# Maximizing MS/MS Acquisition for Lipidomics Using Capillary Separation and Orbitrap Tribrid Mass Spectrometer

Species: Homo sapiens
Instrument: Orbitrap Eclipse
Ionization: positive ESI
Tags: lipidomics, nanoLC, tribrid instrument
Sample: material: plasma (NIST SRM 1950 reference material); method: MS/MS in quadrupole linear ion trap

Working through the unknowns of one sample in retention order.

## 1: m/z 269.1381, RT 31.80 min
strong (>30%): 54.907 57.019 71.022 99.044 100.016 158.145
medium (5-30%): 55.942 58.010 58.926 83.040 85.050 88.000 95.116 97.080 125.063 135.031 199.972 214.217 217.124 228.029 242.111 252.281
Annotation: Tentative composition C14H21O5+. Much of the strong signal is not assigned to this ion.

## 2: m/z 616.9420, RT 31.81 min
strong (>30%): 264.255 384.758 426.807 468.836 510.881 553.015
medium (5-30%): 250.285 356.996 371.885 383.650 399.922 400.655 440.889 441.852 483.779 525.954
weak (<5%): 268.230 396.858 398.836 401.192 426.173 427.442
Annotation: Likely inorganic or metal-containing ion. Estimated probability 0.65.

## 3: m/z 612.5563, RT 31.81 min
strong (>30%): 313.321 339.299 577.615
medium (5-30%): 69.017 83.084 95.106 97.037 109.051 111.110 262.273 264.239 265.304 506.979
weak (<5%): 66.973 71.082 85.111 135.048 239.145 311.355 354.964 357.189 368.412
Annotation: Tentative composition C37H74NO5+. This scan alone may not settle the call. Much of the strong signal is not assigned to this ion.

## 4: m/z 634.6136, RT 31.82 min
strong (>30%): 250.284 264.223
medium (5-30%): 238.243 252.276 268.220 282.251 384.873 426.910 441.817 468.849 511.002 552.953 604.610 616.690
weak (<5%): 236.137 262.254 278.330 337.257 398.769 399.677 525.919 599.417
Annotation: Tentative composition C41H80NO3+. This scan alone may not settle the call. Much of the strong signal is not assigned to this ion.

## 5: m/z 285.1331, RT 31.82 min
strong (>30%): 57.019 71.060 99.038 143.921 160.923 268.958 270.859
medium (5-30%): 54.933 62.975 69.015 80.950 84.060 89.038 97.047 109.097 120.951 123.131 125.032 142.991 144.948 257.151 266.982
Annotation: Not annotated.

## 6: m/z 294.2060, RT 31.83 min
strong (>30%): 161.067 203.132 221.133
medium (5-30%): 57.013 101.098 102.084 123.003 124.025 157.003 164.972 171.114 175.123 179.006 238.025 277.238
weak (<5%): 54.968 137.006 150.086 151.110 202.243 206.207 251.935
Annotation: Tentative composition C17H28NO3+. This scan alone may not settle the call. Much of the strong signal is not assigned to this ion.

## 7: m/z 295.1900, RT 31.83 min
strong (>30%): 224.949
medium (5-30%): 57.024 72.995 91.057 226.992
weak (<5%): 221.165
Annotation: Likely siloxane background ion. This scan alone may not settle the call. Estimated probability 0.93.

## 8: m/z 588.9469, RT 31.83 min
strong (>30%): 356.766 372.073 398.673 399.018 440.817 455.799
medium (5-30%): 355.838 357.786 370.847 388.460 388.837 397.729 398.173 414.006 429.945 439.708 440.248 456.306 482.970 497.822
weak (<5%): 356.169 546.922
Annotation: Likely inorganic or metal-containing ion. Estimated probability 0.65.

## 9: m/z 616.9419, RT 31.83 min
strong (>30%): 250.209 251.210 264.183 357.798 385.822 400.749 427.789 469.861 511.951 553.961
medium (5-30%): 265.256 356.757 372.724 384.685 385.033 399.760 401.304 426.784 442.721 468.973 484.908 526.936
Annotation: Likely inorganic or metal-containing ion. Estimated probability 0.65.

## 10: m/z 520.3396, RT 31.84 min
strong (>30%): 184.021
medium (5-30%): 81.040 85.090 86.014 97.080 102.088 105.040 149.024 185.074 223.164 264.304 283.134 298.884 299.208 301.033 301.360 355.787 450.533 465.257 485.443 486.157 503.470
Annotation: The ion is C26H51NO7P+. This scan alone may not settle the call. Much of the strong signal is not assigned to this ion.

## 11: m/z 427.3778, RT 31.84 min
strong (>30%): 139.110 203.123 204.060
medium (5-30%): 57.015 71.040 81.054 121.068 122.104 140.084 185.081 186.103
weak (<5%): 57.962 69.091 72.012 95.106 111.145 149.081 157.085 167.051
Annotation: The ion is C26H51O4+. This scan alone may not settle the call. Much of the strong signal is not assigned to this ion.

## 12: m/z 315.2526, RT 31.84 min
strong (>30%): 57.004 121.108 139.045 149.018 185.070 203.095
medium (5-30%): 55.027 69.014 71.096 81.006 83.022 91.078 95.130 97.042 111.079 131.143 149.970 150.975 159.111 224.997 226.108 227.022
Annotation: The ion is C18H35O4+. This scan alone may not settle the call. Much of the strong signal is not assigned to this ion.

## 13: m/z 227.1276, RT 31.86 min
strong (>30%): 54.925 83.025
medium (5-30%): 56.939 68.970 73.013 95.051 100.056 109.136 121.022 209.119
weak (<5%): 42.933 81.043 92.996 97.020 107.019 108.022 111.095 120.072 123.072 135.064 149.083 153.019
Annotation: The ion is C12H19O4+. This scan alone may not settle the call. Much of the strong signal is not assigned to this ion.

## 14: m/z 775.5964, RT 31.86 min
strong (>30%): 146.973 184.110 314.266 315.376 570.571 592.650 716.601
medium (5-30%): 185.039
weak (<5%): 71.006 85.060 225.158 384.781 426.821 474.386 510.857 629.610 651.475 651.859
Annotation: Probably PC 34:2, C42H80NO8P, as [M+NH4]+. Estimated probability 0.90.
Annotated peaks: 184.110 C6H19NO3P+

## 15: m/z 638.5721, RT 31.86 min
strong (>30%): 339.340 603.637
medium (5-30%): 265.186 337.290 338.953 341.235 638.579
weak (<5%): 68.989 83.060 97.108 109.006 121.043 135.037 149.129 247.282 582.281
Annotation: The ion is C39H76NO5+. This scan alone may not settle the call. Much of the strong signal is not assigned to this ion.

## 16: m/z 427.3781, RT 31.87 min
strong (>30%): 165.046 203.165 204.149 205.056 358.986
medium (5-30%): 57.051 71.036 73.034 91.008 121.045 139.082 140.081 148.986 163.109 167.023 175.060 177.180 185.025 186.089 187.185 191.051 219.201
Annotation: The ion is C26H51O4+. This scan alone may not settle the call. Much of the strong signal is not assigned to this ion.

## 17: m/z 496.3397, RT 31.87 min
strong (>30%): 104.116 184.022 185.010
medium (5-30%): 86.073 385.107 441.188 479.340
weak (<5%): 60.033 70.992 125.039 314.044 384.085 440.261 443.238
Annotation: Tentative composition C24H51NO7P+. This scan alone may not settle the call. Much of the strong signal is not assigned to this ion.

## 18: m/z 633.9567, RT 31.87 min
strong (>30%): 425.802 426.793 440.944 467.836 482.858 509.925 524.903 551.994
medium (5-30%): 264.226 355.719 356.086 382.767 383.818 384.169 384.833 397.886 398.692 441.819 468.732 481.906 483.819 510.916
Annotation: Likely inorganic or metal-containing ion. Estimated probability 0.65.

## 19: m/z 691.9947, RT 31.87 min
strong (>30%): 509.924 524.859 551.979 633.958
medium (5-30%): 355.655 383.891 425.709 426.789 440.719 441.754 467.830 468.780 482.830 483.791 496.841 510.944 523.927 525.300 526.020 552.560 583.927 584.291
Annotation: Likely inorganic or metal-containing ion. Estimated probability 0.65.

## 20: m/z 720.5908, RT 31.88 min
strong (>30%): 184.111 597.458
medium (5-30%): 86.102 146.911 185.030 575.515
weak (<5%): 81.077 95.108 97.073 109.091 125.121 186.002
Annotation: Tentative composition C40H83NO7P+. Estimated probability 0.83.
Annotated peaks: 184.111 C13H14N+; 575.515 C34H72O4P+

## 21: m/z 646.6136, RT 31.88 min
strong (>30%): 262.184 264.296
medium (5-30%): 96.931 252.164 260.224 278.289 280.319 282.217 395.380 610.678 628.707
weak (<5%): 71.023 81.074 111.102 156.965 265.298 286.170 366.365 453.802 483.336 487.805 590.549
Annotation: Tentative composition C42H80NO3+. This scan alone may not settle the call. Much of the strong signal is not assigned to this ion.

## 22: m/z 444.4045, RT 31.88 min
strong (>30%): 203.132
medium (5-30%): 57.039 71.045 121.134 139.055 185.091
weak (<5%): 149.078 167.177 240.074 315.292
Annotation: The ion is C26H54NO4+. This scan alone may not settle the call.
